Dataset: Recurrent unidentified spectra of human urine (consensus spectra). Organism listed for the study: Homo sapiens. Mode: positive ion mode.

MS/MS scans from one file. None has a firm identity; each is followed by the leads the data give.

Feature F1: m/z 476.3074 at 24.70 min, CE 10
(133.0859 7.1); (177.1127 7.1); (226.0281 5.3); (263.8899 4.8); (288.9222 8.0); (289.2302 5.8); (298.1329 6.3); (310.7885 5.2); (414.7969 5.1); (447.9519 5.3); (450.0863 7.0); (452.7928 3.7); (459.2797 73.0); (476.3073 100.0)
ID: Likely decaethylene glycol, OCCOCCOCCOCCOCCOCCOCCOCCOCCOCCO (C20H42O11, [M+NH4]+). This scan alone may not settle the call.
Peaks: 133.0859: C6H13O3+ (piece *CCOCCOCCO); 177.1127: C8H17O4+ (piece *CCOCCOCCOCCO); 459.2797: C20H43O11+ (NH3 lost); 476.3073: C20H46NO11+ (precursor)
Possible structures for C20H42O11 [M+NH4]+ (probability): decaethylene glycol, OCCOCCOCCOCCOCCOCCOCCOCCOCCOCCO 78%; none of these 22%

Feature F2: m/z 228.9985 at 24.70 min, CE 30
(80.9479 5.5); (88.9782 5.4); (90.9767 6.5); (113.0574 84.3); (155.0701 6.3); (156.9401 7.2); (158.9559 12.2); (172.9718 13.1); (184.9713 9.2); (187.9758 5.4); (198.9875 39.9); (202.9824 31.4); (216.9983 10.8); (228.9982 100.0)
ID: Likely inorganic or metal-containing ion.

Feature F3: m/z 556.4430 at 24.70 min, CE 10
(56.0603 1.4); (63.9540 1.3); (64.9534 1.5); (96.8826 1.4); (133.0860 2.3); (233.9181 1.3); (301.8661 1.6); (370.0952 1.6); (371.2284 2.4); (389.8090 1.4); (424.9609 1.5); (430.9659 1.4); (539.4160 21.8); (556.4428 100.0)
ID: [M+NH4]+ of C28H58O9; a weak lead is Octaethylene glycol monododecyl ether, CCCCCCCCCCCCOCCOCCOCCOCCOCCOCCOCCOCCO or something close to it. This scan alone may not settle the call.
Peaks: 133.0860: C6H13O3+; 371.2284: C16H35O9+ (C12H27N lost); 539.4160: C28H59O9+ (NH3 lost); 556.4428: C28H62NO9+ (precursor)
Possible structures for C28H58O9 [M+NH4]+ (probability): Octaethylene glycol monododecyl ether, CCCCCCCCCCCCOCCOCCOCCOCCOCCOCCOCCOCCO 70%; none of these 30%

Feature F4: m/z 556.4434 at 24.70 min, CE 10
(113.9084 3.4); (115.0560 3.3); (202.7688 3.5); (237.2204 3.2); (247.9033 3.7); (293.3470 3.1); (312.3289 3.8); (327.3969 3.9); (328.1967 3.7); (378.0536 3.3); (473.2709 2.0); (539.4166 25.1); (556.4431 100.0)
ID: Ion formula probably C28H62NO9+. This scan alone may not settle the call.

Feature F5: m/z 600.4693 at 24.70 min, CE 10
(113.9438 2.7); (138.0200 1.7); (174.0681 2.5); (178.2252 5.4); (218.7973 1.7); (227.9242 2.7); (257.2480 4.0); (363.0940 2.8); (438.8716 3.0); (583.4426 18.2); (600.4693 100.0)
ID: [M+NH4]+ of C30H62O10; probably Polidocanol, CCCCCCCCCCCCOCCOCCOCCOCCOCCOCCOCCOCCOCCO or a near isomer. This scan alone may not settle the call.
Peaks: 174.0681: C11H10O2+•; 257.2480: C16H33O2+; 583.4426: C30H63O10+ (NH3 lost); 600.4693: C30H66NO10+ (precursor)
Possible structures for C30H62O10 [M+NH4]+ (probability): Polidocanol, CCCCCCCCCCCCOCCOCCOCCOCCOCCOCCOCCOCCOCCO 83%; none of these 17%

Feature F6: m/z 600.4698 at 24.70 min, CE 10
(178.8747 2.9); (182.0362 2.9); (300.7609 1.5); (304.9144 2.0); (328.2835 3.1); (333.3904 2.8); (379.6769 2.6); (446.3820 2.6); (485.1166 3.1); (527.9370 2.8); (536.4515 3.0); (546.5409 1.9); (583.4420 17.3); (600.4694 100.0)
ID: Ion formula probably C30H66NO10+. This scan alone may not settle the call.

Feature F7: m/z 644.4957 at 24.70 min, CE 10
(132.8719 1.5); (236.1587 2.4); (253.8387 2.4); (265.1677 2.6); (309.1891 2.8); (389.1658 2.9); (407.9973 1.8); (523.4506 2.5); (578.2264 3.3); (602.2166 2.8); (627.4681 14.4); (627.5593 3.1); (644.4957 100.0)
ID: Composition C32H70NO11+; not identified further. This scan alone may not settle the call.

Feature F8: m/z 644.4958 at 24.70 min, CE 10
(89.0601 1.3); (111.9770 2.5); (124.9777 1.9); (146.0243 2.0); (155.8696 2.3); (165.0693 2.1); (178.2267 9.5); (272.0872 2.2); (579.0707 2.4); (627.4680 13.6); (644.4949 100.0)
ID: Ion formula probably C32H70NO11+. This scan alone may not settle the call.

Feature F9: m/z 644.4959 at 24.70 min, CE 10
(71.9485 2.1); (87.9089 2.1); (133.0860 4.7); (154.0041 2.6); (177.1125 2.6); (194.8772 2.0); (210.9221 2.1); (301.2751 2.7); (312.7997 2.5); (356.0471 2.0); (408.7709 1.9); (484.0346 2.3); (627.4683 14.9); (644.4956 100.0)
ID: Ion formula probably C32H70NO11+. This scan alone may not settle the call.
Peaks: 133.0860: C6H13O3+; 177.1125: C8H17O4+; 301.2751: C18H37O3+; 627.4683: C32H67O11+ (NH3 lost); 644.4956: C32H70NO11+ (precursor)
Possible structures for C32H66O11 [M+NH4]+ (probability): CCCCCCCCCCCCOCCOCCOCCOCCOCCOCCOCCOCCOCCOCCO 29%; none of these 71%

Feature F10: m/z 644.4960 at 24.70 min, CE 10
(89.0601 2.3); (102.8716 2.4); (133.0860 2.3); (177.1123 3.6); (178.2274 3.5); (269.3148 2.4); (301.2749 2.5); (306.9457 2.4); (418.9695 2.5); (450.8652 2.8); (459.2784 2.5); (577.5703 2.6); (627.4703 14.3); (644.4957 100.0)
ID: Ion C32H70NO11+, likely [M+NH4]+ of C32H66O11; structure open.

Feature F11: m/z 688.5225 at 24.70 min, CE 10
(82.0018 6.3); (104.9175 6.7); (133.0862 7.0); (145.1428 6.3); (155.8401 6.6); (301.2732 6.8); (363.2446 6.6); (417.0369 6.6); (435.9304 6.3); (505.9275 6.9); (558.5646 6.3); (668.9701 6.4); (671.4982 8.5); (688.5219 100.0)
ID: Composition C34H74NO12+; not identified further. This scan alone may not settle the call.

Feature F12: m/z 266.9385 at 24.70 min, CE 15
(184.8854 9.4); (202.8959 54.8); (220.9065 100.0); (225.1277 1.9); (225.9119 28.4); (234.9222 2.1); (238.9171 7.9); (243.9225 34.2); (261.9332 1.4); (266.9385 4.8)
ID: Likely inorganic or metal-containing ion.

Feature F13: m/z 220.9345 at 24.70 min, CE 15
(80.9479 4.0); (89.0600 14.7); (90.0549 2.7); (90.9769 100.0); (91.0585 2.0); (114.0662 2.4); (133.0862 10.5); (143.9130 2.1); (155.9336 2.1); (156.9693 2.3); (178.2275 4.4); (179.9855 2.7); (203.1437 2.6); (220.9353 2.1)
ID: Likely inorganic or metal-containing ion. This scan alone may not settle the call.

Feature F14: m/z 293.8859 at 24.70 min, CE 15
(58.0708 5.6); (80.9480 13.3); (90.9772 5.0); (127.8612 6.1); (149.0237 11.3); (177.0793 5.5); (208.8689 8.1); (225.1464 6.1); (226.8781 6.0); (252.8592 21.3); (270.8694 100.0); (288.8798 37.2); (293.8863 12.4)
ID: Likely inorganic or metal-containing ion.

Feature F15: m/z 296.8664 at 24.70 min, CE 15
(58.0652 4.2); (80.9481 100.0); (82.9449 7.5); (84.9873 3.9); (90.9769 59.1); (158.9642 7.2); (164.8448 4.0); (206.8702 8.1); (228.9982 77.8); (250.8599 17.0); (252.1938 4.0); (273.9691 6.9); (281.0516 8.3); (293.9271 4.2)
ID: Likely inorganic or metal-containing ion.

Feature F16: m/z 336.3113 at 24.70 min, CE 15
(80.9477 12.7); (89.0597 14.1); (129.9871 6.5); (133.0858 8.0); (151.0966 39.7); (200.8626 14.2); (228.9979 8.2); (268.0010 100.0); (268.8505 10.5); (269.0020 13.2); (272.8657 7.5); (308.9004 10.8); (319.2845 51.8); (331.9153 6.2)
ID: Composition C18H42NO4+; not identified further. Much of the strong signal is not assigned to this ion.

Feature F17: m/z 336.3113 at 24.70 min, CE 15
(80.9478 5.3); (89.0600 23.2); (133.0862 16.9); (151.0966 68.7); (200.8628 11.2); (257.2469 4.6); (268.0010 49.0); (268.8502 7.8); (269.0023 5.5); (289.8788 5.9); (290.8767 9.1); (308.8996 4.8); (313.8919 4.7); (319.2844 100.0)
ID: [M+NH4]+ of C18H38O4; a weak lead is Triethylene Glycol Monododecyl Ether, CCCCCCCCCCCCOCCOCCOCCO or something close to it. Likely class: Organooxygen compounds.
Peaks: 151.0966: C6H15O4+ (C12H27N lost); 319.2844: C18H39O4+ (NH3 lost)
Possible structures for C18H38O4 [M+NH4]+ (probability): Triethylene Glycol Monododecyl Ether, CCCCCCCCCCCCOCCOCCOCCO 54%; 2-[2-(2-dodecan-2-yloxyethoxy)ethoxy]ethanol, CCCCCCCCCCC(C)OCCOCCOCCO 3%; none of these 43%

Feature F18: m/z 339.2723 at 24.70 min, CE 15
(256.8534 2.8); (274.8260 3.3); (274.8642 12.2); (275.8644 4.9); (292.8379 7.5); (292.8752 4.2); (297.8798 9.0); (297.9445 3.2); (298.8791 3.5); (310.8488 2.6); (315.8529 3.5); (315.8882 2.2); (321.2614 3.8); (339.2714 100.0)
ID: Precursor loses H2O to 321.2614.

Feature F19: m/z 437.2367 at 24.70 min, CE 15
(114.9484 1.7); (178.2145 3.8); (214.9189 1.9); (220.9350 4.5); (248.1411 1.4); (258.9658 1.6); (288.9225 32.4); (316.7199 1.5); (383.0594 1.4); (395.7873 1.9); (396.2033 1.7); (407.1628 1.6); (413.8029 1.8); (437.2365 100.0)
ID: Composition C18H38NaO10+; not identified further. Another ion of the same compound would help confirm this.

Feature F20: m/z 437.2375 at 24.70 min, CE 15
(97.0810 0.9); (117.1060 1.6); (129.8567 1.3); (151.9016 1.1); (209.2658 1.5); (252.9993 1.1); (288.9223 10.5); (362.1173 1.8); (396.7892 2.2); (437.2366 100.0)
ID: Ion formula probably C18H38NaO10+. Another ion of the same compound would help confirm this.

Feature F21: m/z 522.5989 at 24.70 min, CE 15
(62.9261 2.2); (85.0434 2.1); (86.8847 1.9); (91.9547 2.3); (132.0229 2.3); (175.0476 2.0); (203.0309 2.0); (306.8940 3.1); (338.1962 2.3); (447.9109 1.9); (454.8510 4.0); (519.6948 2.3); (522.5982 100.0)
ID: Likely inorganic or metal-containing ion.

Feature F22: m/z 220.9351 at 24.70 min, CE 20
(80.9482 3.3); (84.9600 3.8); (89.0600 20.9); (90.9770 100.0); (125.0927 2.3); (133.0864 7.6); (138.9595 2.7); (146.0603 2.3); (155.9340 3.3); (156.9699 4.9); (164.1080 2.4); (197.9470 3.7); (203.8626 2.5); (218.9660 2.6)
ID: Likely inorganic or metal-containing ion. This scan alone may not settle the call.

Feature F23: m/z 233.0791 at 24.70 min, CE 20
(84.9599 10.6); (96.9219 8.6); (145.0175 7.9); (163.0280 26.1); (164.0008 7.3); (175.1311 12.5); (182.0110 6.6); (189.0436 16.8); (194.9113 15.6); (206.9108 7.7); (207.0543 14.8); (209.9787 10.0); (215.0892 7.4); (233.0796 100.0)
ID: No annotation.

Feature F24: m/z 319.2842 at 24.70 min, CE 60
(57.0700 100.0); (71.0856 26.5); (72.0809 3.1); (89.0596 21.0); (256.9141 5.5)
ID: Ion C18H39O4+, likely [M+H]+ of C18H38O4; structure open.
Peaks: 57.0700: C4H9+; 71.0856: C5H11+
Possible structures for C18H38O4 [M+H]+ (probability): Triethylene Glycol Monododecyl Ether, CCCCCCCCCCCCOCCOCCOCCO 28%; none of these 72%

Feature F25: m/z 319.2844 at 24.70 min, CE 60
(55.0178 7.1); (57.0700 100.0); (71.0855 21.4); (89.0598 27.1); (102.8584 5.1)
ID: Ion C18H39O4+, likely [M+H]+ of C18H38O4; structure open.
Peaks: 55.0178: C3H3O+; 57.0700: C4H9+; 71.0855: C5H11+
Possible structures for C18H38O4 [M+H]+ (probability): Triethylene Glycol Monododecyl Ether, CCCCCCCCCCCCOCCOCCOCCO 28%; 1-[2-[2-(2-butoxyethoxy)ethoxy]ethoxy]octane, CCCCCCCCOCCOCCOCCOCCCC 3%; none of these 69%

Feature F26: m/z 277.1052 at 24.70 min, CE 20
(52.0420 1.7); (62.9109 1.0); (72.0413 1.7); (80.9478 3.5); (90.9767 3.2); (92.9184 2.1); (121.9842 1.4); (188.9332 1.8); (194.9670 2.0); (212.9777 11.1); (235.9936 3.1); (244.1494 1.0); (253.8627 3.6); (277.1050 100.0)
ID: Likely inorganic or metal-containing ion.

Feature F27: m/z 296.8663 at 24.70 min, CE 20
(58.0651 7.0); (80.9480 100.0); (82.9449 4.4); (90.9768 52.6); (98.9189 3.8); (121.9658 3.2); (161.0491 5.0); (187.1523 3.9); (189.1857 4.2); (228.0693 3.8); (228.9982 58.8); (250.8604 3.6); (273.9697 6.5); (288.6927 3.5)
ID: Likely inorganic or metal-containing ion.

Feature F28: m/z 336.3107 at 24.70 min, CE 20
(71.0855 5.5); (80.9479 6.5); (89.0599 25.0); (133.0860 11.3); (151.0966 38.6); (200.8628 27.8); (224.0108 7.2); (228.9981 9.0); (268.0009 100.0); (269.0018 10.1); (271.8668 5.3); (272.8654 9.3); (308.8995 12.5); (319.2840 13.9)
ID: Composition C18H42NO4+; not identified further. Much of the strong signal is not assigned to this ion.

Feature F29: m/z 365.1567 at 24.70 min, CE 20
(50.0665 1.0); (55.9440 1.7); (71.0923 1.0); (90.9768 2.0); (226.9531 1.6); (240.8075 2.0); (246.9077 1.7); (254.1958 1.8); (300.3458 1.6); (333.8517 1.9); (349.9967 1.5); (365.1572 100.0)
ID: Ion formula probably C14H30KO8+. Another ion of the same compound would help confirm this.
